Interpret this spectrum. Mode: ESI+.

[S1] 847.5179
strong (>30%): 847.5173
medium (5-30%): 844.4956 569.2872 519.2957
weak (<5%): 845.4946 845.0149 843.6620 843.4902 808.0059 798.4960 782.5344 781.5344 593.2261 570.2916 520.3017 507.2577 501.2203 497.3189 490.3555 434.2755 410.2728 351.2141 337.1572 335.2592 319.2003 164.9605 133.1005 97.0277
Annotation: Fragments with one fitting formula: 133.1005 C10H13+. tR 8.2 min.

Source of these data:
Species: Citrus sinensis
Mass spectrometer: maXis 4G
Study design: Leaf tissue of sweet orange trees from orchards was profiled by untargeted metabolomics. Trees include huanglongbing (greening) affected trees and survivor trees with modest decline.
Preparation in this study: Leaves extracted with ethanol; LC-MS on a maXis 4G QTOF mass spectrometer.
Method: maXis 4G LC-MS
Extract: ethanol
Material: leaf
Data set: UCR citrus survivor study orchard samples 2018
